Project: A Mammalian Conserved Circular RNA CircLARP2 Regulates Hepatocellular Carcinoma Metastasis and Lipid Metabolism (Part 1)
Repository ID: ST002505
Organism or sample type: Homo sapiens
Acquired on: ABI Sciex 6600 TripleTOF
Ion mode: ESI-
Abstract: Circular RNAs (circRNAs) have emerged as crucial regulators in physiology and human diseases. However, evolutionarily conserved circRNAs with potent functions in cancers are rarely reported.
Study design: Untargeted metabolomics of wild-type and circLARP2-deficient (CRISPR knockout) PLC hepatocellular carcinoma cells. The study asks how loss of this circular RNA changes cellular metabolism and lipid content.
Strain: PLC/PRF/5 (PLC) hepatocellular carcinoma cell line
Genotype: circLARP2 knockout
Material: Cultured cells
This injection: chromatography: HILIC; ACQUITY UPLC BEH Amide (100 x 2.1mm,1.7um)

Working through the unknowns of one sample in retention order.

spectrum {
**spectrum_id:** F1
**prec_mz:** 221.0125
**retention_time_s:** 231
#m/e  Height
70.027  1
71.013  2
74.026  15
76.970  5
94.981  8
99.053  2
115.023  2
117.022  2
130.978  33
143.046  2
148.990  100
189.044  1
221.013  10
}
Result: Reads as metal adduct ion.

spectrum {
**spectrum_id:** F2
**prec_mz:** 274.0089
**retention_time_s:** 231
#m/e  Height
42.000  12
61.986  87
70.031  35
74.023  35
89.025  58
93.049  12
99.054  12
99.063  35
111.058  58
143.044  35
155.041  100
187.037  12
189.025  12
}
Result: Small ions: 70.031 C3H4NO-. No formula scored well. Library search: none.

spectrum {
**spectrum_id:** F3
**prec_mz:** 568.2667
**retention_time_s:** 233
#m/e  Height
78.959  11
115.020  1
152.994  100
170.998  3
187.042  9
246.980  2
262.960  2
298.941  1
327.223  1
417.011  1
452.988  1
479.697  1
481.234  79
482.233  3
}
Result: Tentatively the lipid LPS 22:6 (C28H44NO9P, [M-H]-). Some main peaks are unassigned, so the spectrum may be mixed.

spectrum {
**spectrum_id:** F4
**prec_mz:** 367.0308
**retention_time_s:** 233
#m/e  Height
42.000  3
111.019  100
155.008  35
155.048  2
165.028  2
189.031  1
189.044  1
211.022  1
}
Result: Small ions: 111.019 C4H3N2O2-. Formula candidates: C9H12N4O10P- 0.09. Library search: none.

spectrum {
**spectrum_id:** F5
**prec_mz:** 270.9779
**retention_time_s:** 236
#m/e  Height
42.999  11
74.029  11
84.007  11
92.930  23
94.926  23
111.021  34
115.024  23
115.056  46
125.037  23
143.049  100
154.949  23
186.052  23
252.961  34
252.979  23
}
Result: No formula scored well. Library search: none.

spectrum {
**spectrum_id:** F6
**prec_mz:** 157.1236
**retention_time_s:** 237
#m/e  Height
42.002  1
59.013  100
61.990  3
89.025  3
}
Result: Ion C9H17O2-, likely [M-H]- of C9H18O2; structure open.
Possible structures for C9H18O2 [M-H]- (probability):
  28% Heptyl acetate, CCCCCCCOC(C)=O
  72% something else
Annotated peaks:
  59.013: C2H3O2- (C7H14 lost)

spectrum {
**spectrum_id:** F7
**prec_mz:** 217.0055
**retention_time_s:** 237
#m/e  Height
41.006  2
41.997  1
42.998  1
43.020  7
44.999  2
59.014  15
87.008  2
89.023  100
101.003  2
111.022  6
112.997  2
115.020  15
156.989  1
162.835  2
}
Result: Small ions: 43.020 C2H3O-. No formula scored well. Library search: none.

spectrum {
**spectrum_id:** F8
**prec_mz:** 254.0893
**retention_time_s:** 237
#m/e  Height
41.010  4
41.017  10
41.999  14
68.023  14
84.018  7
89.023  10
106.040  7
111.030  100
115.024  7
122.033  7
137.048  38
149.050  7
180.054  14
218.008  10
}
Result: Ion formula probably C9H12N5O4-. This scan alone may not settle the call. Some main peaks are unassigned, so the spectrum may be mixed.

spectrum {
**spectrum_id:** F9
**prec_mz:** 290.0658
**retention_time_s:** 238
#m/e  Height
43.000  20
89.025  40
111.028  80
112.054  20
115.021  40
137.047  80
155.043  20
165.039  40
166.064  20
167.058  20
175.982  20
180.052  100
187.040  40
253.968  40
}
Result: Ion formula probably C9H13ClN5O4-. Another ion of the same compound would help confirm this.
Annotated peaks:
  180.052: C6H6N5O2-
  166.064: C6H13ClNO2-
  137.047: C5H5N4O-
  89.025: C3H5O3-

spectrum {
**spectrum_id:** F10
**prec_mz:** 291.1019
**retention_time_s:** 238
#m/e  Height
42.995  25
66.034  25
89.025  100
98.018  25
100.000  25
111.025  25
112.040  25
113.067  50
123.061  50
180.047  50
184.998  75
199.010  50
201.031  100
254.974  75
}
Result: Small ions: 112.040 C5H6NO2-, 89.025 C3H5O3-. No formula scored well. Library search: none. The spectrum may be mixed.

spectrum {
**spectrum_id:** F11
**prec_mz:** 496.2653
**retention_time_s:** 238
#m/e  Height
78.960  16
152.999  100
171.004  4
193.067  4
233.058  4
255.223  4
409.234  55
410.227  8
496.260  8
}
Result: Likely the lipid LPS 16:0 (C22H44NO9P, [M-H]-).
Annotated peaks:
  409.234: C19H38O7P- (C3H5NO2 lost)
  233.058: C9H14O5P-
  193.067: C14H9O-
  78.960: O3P-

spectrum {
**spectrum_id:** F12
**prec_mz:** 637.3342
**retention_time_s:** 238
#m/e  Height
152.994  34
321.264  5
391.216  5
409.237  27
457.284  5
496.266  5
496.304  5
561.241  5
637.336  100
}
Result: Ion formula C30H54O12P-; adduct and structure open. This scan alone may not settle the call.
Annotated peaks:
  637.336: precursor
  409.237: C19H38O7P-
  321.264: C17H37O5-

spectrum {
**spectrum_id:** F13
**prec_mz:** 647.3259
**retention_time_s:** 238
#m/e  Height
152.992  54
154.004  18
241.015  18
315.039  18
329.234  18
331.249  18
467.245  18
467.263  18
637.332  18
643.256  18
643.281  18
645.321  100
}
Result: Ion formula probably C31H52O12P-. This scan alone may not settle the call.

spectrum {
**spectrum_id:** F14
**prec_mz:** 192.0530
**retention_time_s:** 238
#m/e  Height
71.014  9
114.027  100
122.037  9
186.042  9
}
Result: Ion formula C7H6N5O2-; adduct and structure open. This scan alone may not settle the call. Some main peaks are unassigned, so the spectrum may be mixed.

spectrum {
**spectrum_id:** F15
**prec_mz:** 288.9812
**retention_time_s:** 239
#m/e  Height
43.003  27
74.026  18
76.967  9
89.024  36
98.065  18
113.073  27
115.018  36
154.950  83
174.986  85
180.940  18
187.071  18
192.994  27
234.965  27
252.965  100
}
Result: Small ions: 74.026 C2H4NO2-. No formula scored well. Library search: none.

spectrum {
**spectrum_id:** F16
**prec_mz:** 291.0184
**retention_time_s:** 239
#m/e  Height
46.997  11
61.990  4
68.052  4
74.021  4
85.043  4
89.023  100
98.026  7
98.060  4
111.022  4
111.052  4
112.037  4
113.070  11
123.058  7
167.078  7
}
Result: Small ions: 98.026 C4H4NO2-, 89.023 C3H5O3-. No formula scored well. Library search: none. The spectrum may be mixed.

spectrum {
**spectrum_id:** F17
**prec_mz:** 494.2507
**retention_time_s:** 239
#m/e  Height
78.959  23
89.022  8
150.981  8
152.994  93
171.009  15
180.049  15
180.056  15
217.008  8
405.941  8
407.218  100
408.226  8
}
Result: Likely the lipid LPS 16:1 (C22H42NO9P, [M-H]-).
Annotated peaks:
  407.218: C19H36O7P- (C3H5NO2 lost)
  217.008: C11H6O3P-
  150.981: C3H4O5P-
  78.959: O3P-

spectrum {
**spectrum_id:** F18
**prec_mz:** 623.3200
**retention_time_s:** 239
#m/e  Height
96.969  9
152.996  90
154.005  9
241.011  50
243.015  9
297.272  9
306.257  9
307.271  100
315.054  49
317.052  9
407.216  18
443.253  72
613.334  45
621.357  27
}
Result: Ion formula C29H52O12P-; adduct and structure open.

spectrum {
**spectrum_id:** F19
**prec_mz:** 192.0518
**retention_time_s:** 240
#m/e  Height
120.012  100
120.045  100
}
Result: Ion formula probably C7H6N5O2-. This scan alone may not settle the call.

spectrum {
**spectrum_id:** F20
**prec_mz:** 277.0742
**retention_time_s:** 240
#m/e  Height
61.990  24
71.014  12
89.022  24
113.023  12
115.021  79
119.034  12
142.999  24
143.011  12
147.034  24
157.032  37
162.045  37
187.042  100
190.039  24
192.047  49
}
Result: Mass differences fit C6H10O5 to 115.021. Small ions: 142.999 C5H3O5-, 71.014 C3H3O2-. No formula scored well. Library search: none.

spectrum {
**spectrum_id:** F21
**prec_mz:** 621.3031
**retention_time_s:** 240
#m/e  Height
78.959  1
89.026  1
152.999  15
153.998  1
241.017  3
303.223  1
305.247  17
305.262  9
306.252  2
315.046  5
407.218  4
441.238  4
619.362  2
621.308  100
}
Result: Tentatively the lipid LPI 20:3 (C29H51O12P, [M-H]-).
Annotated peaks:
  621.308: precursor
  441.238: C23H38O6P-
  407.218: C19H36O7P-
  305.247: C20H33O2-
  78.959: O3P-

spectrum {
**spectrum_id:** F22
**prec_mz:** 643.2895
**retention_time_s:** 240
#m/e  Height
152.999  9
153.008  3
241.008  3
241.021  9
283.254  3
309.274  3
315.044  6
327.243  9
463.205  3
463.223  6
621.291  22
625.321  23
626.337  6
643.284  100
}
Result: Ion formula C31H48O12P-; adduct and structure open. This scan alone may not settle the call.

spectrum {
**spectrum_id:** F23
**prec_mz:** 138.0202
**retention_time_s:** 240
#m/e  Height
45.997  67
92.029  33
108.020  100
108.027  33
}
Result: Ion formula C6H4NO3-; adduct and structure open. This scan alone may not settle the call. Some main peaks are unassigned, so the spectrum may be mixed.

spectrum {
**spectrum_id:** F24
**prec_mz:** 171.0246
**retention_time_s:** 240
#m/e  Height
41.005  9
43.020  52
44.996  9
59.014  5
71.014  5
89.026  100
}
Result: Ion formula probably C6H7N2O2S-. Another ion of the same compound would help confirm this. The spectrum may be mixed.
Annotated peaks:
  71.014: C3H3O2-
  59.014: C2H3O2-
  43.020: C2H3O-

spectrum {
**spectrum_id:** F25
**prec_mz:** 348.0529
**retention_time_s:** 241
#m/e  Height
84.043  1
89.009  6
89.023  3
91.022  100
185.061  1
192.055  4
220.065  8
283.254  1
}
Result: No formula scored well. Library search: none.

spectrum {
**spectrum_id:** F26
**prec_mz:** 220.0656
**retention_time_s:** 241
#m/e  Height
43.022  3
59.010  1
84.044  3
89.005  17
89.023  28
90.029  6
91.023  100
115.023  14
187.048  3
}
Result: Ion C8H14NO4S-, likely [M-H]- of C8H15NO4S; structure open. Likely class: Carboxylic acids and derivatives. This scan alone may not settle the call.
Possible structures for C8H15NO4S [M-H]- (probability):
  41% N-Acetyl-S- (3-hydroxypropyl)-cysteine, CC(=O)NC(CSCCCO)C(=O)O
  17% N-Acetyl-S-(2-hydroxypropyl)-cysteine, CC(=O)NC(CSCC(C)O)C(=O)O
  42% something else
Annotated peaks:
  115.023: C5H7OS-
  91.023: C3H7OS-
  89.023: C3H5O3-

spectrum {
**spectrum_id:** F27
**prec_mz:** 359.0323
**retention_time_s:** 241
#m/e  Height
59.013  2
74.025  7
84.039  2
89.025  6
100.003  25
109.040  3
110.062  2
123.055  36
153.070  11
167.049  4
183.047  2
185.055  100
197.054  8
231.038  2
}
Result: Small ions: 100.003 C3H2NO3-, 89.025 C3H5O3-, 74.025 C2H4NO2-. No formula scored well. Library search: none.

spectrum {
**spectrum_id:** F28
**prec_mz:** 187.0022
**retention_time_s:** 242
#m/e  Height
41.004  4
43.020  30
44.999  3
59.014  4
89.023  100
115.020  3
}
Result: Ion formula probably C8H4NaO4-. Another ion of the same compound would help confirm this. Some main peaks are unassigned, so the spectrum may be mixed. The spectrum may be mixed.

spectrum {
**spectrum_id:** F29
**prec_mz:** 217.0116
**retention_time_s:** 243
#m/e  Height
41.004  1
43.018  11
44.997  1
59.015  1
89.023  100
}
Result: Formula candidates: C4H10O8P- 0.82. The first would be C4H11O8P as [M-H]-. Assuming C4H10O8P-: fragment formulas: 89.023 C3H5O3-, 43.018 C2H3O-. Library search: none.
